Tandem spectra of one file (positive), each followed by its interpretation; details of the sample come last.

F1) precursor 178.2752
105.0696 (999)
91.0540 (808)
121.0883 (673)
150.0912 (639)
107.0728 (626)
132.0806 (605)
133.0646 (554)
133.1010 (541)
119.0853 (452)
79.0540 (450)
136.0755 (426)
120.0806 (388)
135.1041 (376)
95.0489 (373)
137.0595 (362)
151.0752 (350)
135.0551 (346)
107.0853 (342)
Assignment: No annotation. Eluted at 4.7 min.

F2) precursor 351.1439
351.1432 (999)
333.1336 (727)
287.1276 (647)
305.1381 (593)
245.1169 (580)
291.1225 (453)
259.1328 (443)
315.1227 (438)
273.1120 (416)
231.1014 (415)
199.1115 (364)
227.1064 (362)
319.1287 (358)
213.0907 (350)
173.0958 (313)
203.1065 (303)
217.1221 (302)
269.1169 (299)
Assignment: Ion C18H23O7+, likely [M+H]+ of C18H22O7; structure open. (p = 0.94). Eluted at 4.7 min.
Peaks:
- 173.0958 C12H13O+
- 199.1115 C14H15O+
- 203.1065 C13H15O2+
- 213.0907 C14H13O2+
- 217.1221 C14H17O2+
- 227.1064 C15H15O2+
- 231.1014 C14H15O3+
- 245.1169 C15H17O3+
- 259.1328 C16H19O3+ (C2H4O4 lost)
- 269.1169 C17H17O3+ (CH6O4 lost)
- 273.1120 C16H17O4+ (C2H6O3 lost)
- 287.1276 C17H19O4+ (CH2O2 + H2O lost)
- 291.1225 C16H19O5+ (C2H4O2 lost)
- 305.1381 C17H21O5+ (CH2O2 lost)
- 315.1227 C18H19O5+ (2 H2O lost)
- 351.1432 C18H23O7+ precursor

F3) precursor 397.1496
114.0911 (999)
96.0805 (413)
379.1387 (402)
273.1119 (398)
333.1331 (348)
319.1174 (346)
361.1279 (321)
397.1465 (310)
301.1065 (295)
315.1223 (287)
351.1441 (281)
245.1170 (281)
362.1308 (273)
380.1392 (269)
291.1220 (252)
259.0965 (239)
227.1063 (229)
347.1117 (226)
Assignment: Ion C19H25O9+, likely [M+H]+ of C19H24O9; structure open. (p = 0.84). Eluted at 4.8 min.
Peaks:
- 227.1063 C15H15O2+
- 245.1170 C15H17O3+
- 259.0965 C15H15O4+
- 273.1119 C16H17O4+
- 291.1220 C16H19O5+
- 301.1065 C17H17O5+ (C2H8O4 lost)
- 315.1223 C18H19O5+ (CH6O4 lost)
- 319.1174 C17H19O6+ (C2H6O3 lost)
- 333.1331 C18H21O6+ (CH2O2 + H2O lost)
- 347.1117 C18H19O7+ (CH6O2 lost)
- 351.1441 C18H23O7+ (CH2O2 lost)
- 361.1279 C19H21O7+ (2 H2O lost)
- 379.1387 C19H23O8+ (H2O lost)
- 397.1465 C19H25O9+ precursor

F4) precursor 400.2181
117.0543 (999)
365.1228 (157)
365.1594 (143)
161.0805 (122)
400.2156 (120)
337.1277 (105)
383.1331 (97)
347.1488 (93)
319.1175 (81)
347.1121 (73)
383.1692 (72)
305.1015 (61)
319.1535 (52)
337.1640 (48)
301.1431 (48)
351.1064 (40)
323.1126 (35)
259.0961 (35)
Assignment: [M+NH4]+ of C16H30O10; a weak lead is COC(=O)COCCOCCOCCOCCOCCOCC(=O)OC or something close to it. Class: Carboxylic acids and derivatives. (p = 0.51). Eluted at 4.8 min.
Structure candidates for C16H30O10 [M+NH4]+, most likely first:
- 7% COC(=O)COCCOCCOCCOCCOCCOCC(=O)OC
- 7% O=C(O)CCOCCOCCOCCOCCOCCOCCC(=O)O
- 86% not listed
Peaks:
- 117.0543 C5H9O3+
- 161.0805 C7H13O4+
- 400.2156 C16H34NO10+ precursor

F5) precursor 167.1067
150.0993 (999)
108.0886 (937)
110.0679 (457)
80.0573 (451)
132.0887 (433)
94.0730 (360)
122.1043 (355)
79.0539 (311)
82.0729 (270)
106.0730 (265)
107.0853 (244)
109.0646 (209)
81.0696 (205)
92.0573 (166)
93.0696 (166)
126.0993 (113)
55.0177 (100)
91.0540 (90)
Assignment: Ion formula C10H15O2+; adduct and structure open. Possibly formed in the source. Some main peaks are unassigned, so the spectrum may be mixed. Eluted at 4.9 min.

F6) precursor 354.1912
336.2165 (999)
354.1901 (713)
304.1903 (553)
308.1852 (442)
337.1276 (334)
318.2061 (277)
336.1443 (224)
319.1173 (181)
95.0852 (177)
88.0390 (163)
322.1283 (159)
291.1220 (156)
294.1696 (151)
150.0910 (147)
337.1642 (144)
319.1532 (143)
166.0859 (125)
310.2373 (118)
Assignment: Best ion formula, uncertain: C18H28NO6+. Eluted at 4.9 min.

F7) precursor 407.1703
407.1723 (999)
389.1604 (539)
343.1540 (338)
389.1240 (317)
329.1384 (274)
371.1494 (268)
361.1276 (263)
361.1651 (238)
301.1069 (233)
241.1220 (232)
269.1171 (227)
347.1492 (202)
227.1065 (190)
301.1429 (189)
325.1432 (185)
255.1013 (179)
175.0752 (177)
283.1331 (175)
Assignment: Losses from the precursor: 2 H2O to 371.1494, CH2O2 to 361.1651, C2H6O to 361.1276, CH2O2 + H2O to 343.1540. Eluted at 4.9 min.

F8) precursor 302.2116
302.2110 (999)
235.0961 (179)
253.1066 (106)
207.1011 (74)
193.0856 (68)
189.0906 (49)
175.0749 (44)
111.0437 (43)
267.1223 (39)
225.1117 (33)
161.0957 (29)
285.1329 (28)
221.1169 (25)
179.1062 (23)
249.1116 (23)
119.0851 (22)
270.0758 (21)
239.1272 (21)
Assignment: By mass alone: 119.0851 C9H11+, 111.0437 C6H7O2+. Eluted at 4.9 min.

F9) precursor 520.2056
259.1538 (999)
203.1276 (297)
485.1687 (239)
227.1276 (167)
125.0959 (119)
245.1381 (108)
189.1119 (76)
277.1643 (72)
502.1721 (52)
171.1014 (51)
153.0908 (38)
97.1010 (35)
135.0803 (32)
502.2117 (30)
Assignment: Ion C19H38NO13S+, likely [M+NH4]+ of C19H34O13S; structure open. (p = 0.86). Eluted at 5.0 min.
Structure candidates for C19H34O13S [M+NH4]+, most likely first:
- 15% COC(=O)CCCCCCCC(=O)OCC(O)COC1OC(CS(=O)(=O)O)C(O)C(O)C1O (in silico)
- 3% COC(=O)CCCCCCCC(=O)OCC(CO)OC1OC(CS(=O)(=O)O)C(O)C(O)C1O (in silico)
- 82% not listed
Peaks:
- 125.0959 C8H13O+
- 171.1014 C9H15O3+
- 189.1119 C9H17O4+
- 203.1276 C10H19O4+
- 227.1276 C12H19O4+
- 245.1381 C12H21O5+
- 259.1538 C13H23O5+
- 277.1643 C13H25O6+
- 485.1687 C19H33O12S+ (H2O + NH3 lost)

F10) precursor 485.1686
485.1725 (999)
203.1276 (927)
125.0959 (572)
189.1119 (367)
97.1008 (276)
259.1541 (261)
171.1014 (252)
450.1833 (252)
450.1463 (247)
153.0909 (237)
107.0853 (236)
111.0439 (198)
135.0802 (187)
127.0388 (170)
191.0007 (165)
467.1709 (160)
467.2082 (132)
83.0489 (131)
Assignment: By mass alone: 171.1014 C9H15O3+, 153.0909 C9H13O2+, 135.0802 C9H11O+, 127.0388 C6H7O3+, 125.0959 C8H13O+, 111.0439 C6H7O2+, 107.0853 C8H11+, 97.1008 C7H13+, 83.0489 C5H7O+. Tentative formulas, best first: C19H33O12S+ 0.08. Eluted at 5.1 min.

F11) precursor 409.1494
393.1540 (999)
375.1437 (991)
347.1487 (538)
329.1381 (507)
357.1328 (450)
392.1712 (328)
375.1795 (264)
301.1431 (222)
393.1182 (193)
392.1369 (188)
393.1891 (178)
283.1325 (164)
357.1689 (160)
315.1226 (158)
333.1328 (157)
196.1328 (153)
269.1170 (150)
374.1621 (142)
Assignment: Ion C20H25O9+, likely [M+H]+ of C20H24O9; structure open. Eluted at 5.1 min.

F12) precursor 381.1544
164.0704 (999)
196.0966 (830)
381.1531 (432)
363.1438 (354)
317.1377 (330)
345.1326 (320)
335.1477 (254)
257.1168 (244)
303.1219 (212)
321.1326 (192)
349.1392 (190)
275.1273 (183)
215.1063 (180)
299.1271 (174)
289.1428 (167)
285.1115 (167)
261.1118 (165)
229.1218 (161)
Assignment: Ion C19H25O8+, likely [M+H]+ of C19H24O8; structure open. This scan alone may not settle the call. (p = 0.90). Eluted at 5.1 min.
Peaks:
- 215.1063 C14H15O2+
- 229.1218 C15H17O2+
- 257.1168 C16H17O3+
- 261.1118 C15H17O4+
- 275.1273 C16H19O4+
- 285.1115 C17H17O4+ (C2H8O4 lost)
- 289.1428 C17H21O4+ (C2H4O4 lost)
- 299.1271 C18H19O4+ (CH6O4 lost)
- 303.1219 C17H19O5+ (C2H6O3 lost)
- 317.1377 C18H21O5+ (CH2O2 + H2O lost)
- 321.1326 C17H21O6+ (C2H4O2 lost)
- 335.1477 C18H23O6+ (CH2O2 lost)
- 345.1326 C19H21O6+ (2 H2O lost)
- 363.1438 C19H23O7+ (H2O lost)
- 381.1531 C19H25O8+ precursor

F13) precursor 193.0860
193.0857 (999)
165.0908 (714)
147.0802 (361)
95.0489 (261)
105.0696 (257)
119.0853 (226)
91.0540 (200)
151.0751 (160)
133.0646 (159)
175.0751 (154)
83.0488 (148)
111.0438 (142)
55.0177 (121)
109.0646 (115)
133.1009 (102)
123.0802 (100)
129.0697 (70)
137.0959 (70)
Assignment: Ion formula C11H13O3+; adduct and structure open. This scan alone may not settle the call. (p = 0.98). Eluted at 5.1 min.
Peaks:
- 55.0177 C3H3O+
- 83.0488 C5H7O+
- 91.0540 C7H7+
- 95.0489 C6H7O+ (C5H6O2 lost)
- 105.0696 C8H9+ (C3H4O3 lost)
- 109.0646 C7H9O+ (C4H4O2 lost)
- 111.0438 C6H7O2+ (C5H6O lost)
- 119.0853 C9H11+ (C2H2O3 lost)
- 123.0802 C8H11O+ (C3H2O2 lost)
- 129.0697 C10H9+ (CH2O2 + H2O lost)
- 133.0646 C9H9O+ (C2H4O2 lost)
- 137.0959 C9H13O+ (C2O2 lost)
- 147.0802 C10H11O+ (CH2O2 lost)
- 151.0751 C9H11O2+ (C2H2O lost)
- 165.0908 C10H13O2+ (CO lost)
- 175.0751 C11H11O2+ (H2O lost)
- 193.0857 C11H13O3+ precursor

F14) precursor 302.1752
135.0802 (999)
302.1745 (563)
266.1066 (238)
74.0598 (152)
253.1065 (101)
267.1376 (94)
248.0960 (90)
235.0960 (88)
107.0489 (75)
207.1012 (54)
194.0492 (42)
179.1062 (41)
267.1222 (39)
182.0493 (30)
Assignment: [M+H]+ of C18H23NO3; a weak lead is 4-[2-[4-(3-amino-2-hydroxypropoxy)phenyl]propan-2-yl]phenol, CC(C)(c1ccc(O)cc1)c1ccc(OCC(O)CN)cc1 or something close to it. (p = 0.52). Eluted at 5.1 min.
Structure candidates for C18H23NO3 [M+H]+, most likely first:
- 37% 4-[2-[4-(3-amino-2-hydroxypropoxy)phenyl]propan-2-yl]phenol, CC(C)(c1ccc(O)cc1)c1ccc(OCC(O)CN)cc1
- 63% not listed
Peaks:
- 74.0598 C3H8NO+
- 107.0489 C7H7O+
- 135.0802 C9H11O+
- 179.1062 C11H15O2+
- 207.1012 C12H15O3+ (C6H9N lost)
- 267.1376 C18H19O2+ (H2O + NH3 lost)
- 302.1745 C18H24NO3+ precursor

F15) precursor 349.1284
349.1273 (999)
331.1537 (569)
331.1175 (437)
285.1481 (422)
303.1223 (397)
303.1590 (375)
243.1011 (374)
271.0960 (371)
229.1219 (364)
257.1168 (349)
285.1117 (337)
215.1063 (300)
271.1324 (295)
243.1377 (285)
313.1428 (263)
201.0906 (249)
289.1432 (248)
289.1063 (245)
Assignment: Ion C18H21O7+, likely [M+H]+ of C18H20O7; structure open. (p = 0.76). Eluted at 5.1 min.
Peaks:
- 201.0906 C13H13O2+
- 215.1063 C14H15O2+
- 229.1219 C15H17O2+
- 243.1011 C15H15O3+
- 243.1377 C16H19O2+
- 257.1168 C16H17O3+ (C2H4O4 lost)
- 271.0960 C16H15O4+ (C2H6O3 lost)
- 271.1324 C17H19O3+ (CH2O4 lost)
- 285.1117 C17H17O4+ (CH2O2 + H2O lost)
- 289.1063 C16H17O5+ (C2H4O2 lost)
- 303.1223 C17H19O5+ (CH2O2 lost)
- 331.1175 C18H19O6+ (H2O lost)
- 349.1273 C18H21O7+ precursor

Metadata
MS platform: Orbitrap Fusion Lumos
This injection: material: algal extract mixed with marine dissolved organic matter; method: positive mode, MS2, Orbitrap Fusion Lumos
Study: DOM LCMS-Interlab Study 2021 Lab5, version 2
